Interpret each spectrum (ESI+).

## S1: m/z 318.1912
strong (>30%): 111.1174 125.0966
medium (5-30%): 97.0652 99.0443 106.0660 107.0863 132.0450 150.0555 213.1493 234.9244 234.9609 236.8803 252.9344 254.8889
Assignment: Tentative composition C15H28NO6+. The spectrum may be mixed. Retention 19.4 min. Energy setting: 30.
Annotated peaks: 97.0652: C6H9O+; 99.0443: C5H7O2+; 107.0863: C8H11+; 111.1174: C8H15+; 125.0966: C8H13O+; 150.0555: C8H8NO2+; 213.1493: C12H21O3+

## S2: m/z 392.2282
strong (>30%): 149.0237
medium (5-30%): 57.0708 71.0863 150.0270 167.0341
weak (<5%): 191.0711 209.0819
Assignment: Tentative composition C18H34NO8+. This spectrum alone may not be enough to confirm it. The spectrum may be mixed. Retention 19.6 min. Energy setting: 30.
Annotated peaks: 57.0708: C4H9+; 71.0863: C5H11+; 149.0237: C8H5O3+; 167.0341: C8H7O4+

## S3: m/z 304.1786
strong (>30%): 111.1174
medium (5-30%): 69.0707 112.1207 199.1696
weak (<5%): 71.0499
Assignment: Ranked ion formulas (unconfirmed): C14H27ClN3O2+ (53% of fragment height). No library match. The spectrum may be mixed. Retention 19.6 min. Energy setting: 30.

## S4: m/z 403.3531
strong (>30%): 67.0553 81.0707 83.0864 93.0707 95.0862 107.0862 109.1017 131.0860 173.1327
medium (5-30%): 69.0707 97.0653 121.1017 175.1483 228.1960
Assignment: Likely formula C22H43NO4 ([M+NH4]+, ion C22H47N2O4+). Another ion of the same compound would help confirm this. Retention 19.7 min. Energy setting: 30.
Annotated peaks: 67.0553: C5H7+; 69.0707: C5H9+; 81.0707: C6H9+; 83.0864: C6H11+; 93.0707: C7H9+; 95.0862: C7H11+; 97.0653: C6H9O+; 107.0862: C8H11+; 109.1017: C8H13+; 121.1017: C9H13+; 131.0860: C10H11+; 173.1327: C13H17+; 175.1483: C13H19+; 228.1960: C13H26NO2+

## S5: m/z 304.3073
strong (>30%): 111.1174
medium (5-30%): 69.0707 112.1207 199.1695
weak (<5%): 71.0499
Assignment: No formula scored well. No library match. The spectrum may be mixed. Retention 19.8 min. Energy setting: 30.

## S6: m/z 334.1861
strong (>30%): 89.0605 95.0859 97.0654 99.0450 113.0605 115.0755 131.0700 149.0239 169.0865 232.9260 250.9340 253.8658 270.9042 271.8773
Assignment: Tentative composition C15H28NO7+. This spectrum alone may not be enough to confirm it. Retention 19.8 min. Energy setting: 30.
Annotated peaks: 89.0605: C4H9O2+; 95.0859: C7H11+; 97.0654: C6H9O+; 99.0450: C5H7O2+; 113.0605: C6H9O2+; 115.0755: C6H11O2+; 131.0700: C6H11O3+; 149.0239: C8H5O3+; 169.0865: C9H13O3+

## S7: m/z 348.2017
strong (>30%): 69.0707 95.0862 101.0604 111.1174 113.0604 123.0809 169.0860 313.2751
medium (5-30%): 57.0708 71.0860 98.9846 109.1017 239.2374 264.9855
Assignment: No formula scored well. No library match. Retention 19.8 min. Energy setting: 30.

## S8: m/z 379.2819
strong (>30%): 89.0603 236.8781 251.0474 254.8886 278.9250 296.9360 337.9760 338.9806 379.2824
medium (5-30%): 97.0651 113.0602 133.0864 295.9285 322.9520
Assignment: The ion is C21H40NaO4+. Another ion of the same compound would help confirm this. Some main peaks are unassigned, so the spectrum may be mixed. The spectrum may be mixed. Retention 19.9 min. Energy setting: 30.

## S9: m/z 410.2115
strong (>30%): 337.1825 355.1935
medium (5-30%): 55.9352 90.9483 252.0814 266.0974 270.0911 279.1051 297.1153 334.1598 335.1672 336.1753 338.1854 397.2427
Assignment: Probably not a sample metabolite as such: iron adduct ion, FeC16H39N4O2Cl+. Retention 19.9 min. Energy setting: 30.

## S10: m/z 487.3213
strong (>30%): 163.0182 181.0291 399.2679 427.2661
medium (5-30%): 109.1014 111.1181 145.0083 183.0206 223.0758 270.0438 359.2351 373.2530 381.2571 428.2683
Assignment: No formula scored well. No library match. Retention 20.0 min. Energy setting: 30.

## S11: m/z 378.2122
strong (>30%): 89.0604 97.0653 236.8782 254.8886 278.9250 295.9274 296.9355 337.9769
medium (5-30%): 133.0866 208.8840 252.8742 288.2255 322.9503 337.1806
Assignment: No formula scored well. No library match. Retention 20.0 min. Energy setting: 30.

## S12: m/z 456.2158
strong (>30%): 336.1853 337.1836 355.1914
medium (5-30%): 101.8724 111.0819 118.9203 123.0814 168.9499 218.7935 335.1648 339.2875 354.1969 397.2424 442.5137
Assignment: No formula scored well. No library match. Retention 20.0 min. Energy setting: 30.

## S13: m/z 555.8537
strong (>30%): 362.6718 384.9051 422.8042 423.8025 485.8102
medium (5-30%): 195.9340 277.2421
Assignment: Likely inorganic or metal-containing ion. Retention 20.1 min. Energy setting: 30.

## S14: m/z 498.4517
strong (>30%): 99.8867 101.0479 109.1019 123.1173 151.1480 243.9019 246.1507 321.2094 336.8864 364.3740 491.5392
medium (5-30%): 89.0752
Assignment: Tentative composition C30H60NO4+. Retention 20.2 min. Energy setting: 30.

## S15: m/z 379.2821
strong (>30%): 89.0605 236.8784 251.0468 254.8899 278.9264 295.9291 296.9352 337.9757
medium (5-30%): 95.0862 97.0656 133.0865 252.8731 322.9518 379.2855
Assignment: The ion is C21H40NaO4+. Another ion of the same compound would help confirm this. Some main peaks are unassigned, so the spectrum may be mixed. The spectrum may be mixed. Retention 20.3 min. Energy setting: 30.

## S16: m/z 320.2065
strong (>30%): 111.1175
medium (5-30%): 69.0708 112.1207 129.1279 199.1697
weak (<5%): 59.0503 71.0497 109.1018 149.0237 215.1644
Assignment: Likely formula C15H26O6 ([M+NH4]+, ion C15H30NO6+). The spectrum may be mixed. Retention 20.3 min. Energy setting: 30.
Annotated peaks: 69.0708: C5H9+; 111.1175: C8H15+; 129.1279: C8H17O+; 199.1697: C12H23O2+

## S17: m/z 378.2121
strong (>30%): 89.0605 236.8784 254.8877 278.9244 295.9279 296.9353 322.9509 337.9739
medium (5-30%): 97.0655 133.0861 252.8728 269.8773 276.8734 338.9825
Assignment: No formula scored well. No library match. Retention 20.3 min. Energy setting: 30.

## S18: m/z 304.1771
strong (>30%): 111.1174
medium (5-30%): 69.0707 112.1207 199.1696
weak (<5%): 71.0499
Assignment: [M+H]+ of C15H21N5O2; a weak lead is N=C(N)NCCCC1NC(=O)C(Cc2ccccc2)NC1=O or something close to it. This spectrum alone may not be enough to confirm it. The spectrum may be mixed. Retention 20.3 min. Energy setting: 30.
Annotated peaks: 69.0707: C5H9+; 111.1174: C8H15+
Ranked candidates for C15H21N5O2 [M+H]+: N=C(N)NCCCC1NC(=O)C(Cc2ccccc2)NC1=O 0.50; something else 0.50

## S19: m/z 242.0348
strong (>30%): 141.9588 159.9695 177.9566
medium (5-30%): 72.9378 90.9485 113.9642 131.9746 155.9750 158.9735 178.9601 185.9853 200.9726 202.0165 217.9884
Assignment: Likely inorganic or metal-containing ion. Retention 20.4 min. Energy setting: 30.

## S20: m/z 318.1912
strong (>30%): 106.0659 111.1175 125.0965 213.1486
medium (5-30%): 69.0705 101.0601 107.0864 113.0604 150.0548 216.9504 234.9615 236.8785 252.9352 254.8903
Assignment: Tentative composition C15H28NO6+. The spectrum may be mixed. Retention 20.5 min. Energy setting: 30.
Annotated peaks: 69.0705: C5H9+; 101.0601: C5H9O2+; 107.0864: C8H11+; 111.1175: C8H15+; 113.0604: C6H9O2+; 125.0965: C8H13O+; 150.0548: C8H8NO2+; 213.1486: C12H21O3+

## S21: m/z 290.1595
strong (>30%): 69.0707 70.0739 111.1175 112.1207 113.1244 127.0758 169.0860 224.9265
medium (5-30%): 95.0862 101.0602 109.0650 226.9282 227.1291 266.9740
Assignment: Tentative composition C13H24NO6+. Retention 20.6 min. Energy setting: 30.
Annotated peaks: 69.0707: C5H9+; 95.0862: C7H11+; 101.0602: C5H9O2+; 109.0650: C7H9O+; 111.1175: C8H15+; 127.0758: C7H11O2+; 169.0860: C9H13O3+; 227.1291: C12H19O4+

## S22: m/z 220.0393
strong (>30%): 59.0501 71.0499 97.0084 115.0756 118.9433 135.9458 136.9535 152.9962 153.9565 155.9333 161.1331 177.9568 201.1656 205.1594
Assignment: Probably not a sample metabolite as such: iron adduct ion, FeC7H16O4+. Retention 20.6 min. Energy setting: 30.

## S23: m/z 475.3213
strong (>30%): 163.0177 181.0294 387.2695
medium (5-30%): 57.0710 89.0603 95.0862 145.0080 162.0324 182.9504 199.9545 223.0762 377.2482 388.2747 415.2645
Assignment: No formula scored well. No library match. Retention 20.6 min. Energy setting: 30.

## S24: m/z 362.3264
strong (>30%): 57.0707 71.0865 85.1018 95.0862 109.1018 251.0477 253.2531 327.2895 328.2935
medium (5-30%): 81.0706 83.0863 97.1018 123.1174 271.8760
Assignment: Likely formula C20H40O4 ([M+NH4]+, ion C20H44NO4+). Likely class: Glycerolipids. Retention 20.7 min. Energy setting: 30.
Annotated peaks: 57.0707: C4H9+; 71.0865: C5H11+; 81.0706: C6H9+; 83.0863: C6H11+; 85.1018: C6H13+; 95.0862: C7H11+; 97.1018: C7H13+; 109.1018: C8H13+; 123.1174: C9H15+; 253.2531: C17H33O+; 327.2895: C20H39O3+

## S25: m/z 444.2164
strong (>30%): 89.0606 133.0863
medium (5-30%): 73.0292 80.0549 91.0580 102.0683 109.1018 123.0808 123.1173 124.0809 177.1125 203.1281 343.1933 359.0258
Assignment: No formula scored well. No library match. Retention 20.7 min. Energy setting: 30.

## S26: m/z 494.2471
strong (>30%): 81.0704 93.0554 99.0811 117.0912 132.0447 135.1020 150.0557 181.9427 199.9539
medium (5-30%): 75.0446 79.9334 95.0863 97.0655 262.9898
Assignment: Ranked ion formulas (unconfirmed): C18H45N3O6PS2+ (76% of fragment height). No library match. Retention 20.7 min. Energy setting: 30.

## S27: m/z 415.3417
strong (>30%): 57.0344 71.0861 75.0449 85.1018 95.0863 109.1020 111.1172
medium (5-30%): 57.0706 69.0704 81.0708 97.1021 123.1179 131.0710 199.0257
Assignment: Likely formula C24H46O5 ([M+H]+, ion C24H47O5+). Likely class: Glycerolipids. Retention 20.8 min. Energy setting: 30.
Annotated peaks: 57.0344: C3H5O+; 57.0706: C4H9+; 69.0704: C5H9+; 71.0861: C5H11+; 75.0449: C3H7O2+; 81.0708: C6H9+; 85.1018: C6H13+; 95.0863: C7H11+; 97.1021: C7H13+; 109.1020: C8H13+; 111.1172: C8H15+; 123.1179: C9H15+; 131.0710: C6H11O3+
Ranked candidates for C24H48O6 [M+H-H2O]+: 3-(2,3-Dihydroxypropoxy)-2-hydroxypropyl stearate, CCCCCCCCCCCCCCCCCC(=O)OCC(O)COCC(O)CO 0.11; [2-(2,3-dihydroxypropoxy)-3-hydroxypropyl] octadecanoate, CCCCCCCCCCCCCCCCCC(=O)OCC(CO)OCC(O)CO 0.03; something else 0.86

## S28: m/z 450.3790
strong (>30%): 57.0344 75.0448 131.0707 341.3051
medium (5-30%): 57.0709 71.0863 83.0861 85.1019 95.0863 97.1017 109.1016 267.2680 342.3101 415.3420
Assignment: [M+NH4]+ of C24H48O6; a weak lead is 3-(2,3-Dihydroxypropoxy)-2-hydroxypropyl stearate, CCCCCCCCCCCCCCCCCC(=O)OCC(O)COCC(O)CO or something close to it. Likely class: Glycerolipids. Retention 20.8 min. Energy setting: 30.
Annotated peaks: 57.0344: C3H5O+; 57.0709: C4H9+; 71.0863: C5H11+; 75.0448: C3H7O2+; 83.0861: C6H11+; 85.1019: C6H13+; 95.0863: C7H11+; 97.1017: C7H13+; 109.1016: C8H13+; 131.0707: C6H11O3+; 341.3051: C21H41O3+; 415.3420: C24H47O5+
Ranked candidates for C24H48O6 [M+NH4]+: 3-(2,3-Dihydroxypropoxy)-2-hydroxypropyl stearate, CCCCCCCCCCCCCCCCCC(=O)OCC(O)COCC(O)CO 0.33; CCCCCCCCCCCCCCCCCC(=O)OC(CO)COCC(O)CO 0.09; CC(C)CCCCCCCCCCCCCCC(=O)OCC(O)COCC(O)CO 0.05; [2-(2,3-dihydroxypropoxy)-3-hydroxypropyl] octadecanoate, CCCCCCCCCCCCCCCCCC(=O)OCC(CO)OCC(O)CO 0.03; something else 0.50

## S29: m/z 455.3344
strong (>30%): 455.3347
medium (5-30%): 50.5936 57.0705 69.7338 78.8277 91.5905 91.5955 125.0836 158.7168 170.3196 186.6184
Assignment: The ion is C24H48NaO6+. Another ion of the same compound would help confirm this. Retention 20.8 min. Energy setting: 30.

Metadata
Source given for the study: Reticulitermes speratus
Acquired on: Q Exactive
Run details: isolate: QF_MT552; tissue: Queen food; organism: Reticulitermes speratus
